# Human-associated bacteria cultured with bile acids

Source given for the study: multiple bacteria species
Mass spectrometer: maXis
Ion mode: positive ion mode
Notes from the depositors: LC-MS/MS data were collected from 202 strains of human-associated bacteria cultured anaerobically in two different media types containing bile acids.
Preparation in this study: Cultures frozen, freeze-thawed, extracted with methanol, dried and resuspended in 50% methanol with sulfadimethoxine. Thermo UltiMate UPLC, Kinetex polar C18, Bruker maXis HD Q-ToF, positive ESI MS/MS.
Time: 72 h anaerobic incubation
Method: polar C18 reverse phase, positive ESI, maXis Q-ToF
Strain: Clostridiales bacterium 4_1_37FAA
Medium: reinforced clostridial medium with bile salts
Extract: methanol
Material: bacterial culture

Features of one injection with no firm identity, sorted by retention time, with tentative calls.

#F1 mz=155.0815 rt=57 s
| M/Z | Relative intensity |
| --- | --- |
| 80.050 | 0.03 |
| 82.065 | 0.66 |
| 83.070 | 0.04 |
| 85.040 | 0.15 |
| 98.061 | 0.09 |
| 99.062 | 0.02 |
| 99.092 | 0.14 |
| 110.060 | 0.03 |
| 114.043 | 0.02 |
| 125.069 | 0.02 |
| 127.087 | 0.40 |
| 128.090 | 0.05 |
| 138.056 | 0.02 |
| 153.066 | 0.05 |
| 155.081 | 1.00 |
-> Likely Cyclo-prolylglycine, O=C1NCC(=O)N2CCCC12 or a close isomer (C7H10N2O2, [M+H]+).
Chance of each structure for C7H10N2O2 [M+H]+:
  81% Cyclo-prolylglycine, O=C1NCC(=O)N2CCCC12
  8% 3-prop-2-enylpiperazine-2,5-dione, C=CCC1NC(=O)CNC1=O
  11% not listed
Assigned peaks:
  155.081 C7H11N2O2+ (precursor)
  127.087 C6H11N2O+ loss of CO
  110.060 C6H8NO+ loss of CH3NO
  99.092 C5H11N2+ loss of C2O2
  98.061 C5H8NO+ loss of C2H3NO
  85.040 C3H5N2O+ loss of C4H6O
  82.065 C5H8N+ loss of C2H3NO2
  80.050 C5H6N+ loss of C2H5NO2

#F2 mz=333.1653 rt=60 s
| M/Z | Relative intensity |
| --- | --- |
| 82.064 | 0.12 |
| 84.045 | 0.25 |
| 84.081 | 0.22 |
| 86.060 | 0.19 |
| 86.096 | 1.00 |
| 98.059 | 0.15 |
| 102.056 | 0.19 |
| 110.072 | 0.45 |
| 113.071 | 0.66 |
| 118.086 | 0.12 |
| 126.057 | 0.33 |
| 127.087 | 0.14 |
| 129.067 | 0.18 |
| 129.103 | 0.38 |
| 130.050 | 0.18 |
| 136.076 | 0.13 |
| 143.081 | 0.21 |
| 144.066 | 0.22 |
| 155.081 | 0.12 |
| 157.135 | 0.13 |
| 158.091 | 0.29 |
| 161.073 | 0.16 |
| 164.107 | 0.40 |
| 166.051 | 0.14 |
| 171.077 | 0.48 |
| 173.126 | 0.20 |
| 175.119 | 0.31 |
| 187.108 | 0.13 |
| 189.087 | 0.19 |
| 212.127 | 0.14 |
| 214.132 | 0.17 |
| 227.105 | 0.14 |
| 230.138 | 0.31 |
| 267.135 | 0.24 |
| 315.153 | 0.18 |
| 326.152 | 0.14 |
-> Ion formula probably C14H25N2O7+. Another ion of the same compound would help confirm this.
Assigned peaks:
  267.135 C13H19N2O4+ loss of CH6O3
  230.138 C11H20NO4+ loss of C3H5NO3
  189.087 C7H13N2O4+ loss of C7H12O3
  187.108 C8H15N2O3+ loss of C6H10O4
  171.077 C7H11N2O3+ loss of C7H14O4
  164.107 C10H14NO+ loss of C4H11NO6
  155.081 C7H11N2O2+ loss of C7H14O5
  144.066 C6H10NO3+ loss of C8H15NO4
  143.081 C6H11N2O2+ loss of C8H14O5
  136.076 C8H10NO+ loss of C6H15NO6
  130.050 C5H8NO3+
  129.067 C5H9N2O2+
  127.087 C6H11N2O+
  118.086 C5H12NO2+
  113.071 C5H9N2O+
  102.056 C4H8NO2+
  86.096 C5H12N+
  86.060 C4H8NO+
  84.081 C5H10N+
  84.045 C4H6NO+
  82.064 C5H8N+

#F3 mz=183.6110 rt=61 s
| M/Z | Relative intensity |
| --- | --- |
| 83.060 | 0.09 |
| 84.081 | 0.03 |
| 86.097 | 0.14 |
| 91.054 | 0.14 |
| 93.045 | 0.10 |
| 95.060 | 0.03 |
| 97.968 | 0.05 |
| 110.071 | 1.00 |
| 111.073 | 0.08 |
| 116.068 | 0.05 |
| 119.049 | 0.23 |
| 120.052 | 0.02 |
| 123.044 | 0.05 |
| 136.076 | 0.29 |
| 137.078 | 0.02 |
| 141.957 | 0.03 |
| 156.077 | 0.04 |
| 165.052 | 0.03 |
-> No formula scored well. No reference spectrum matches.
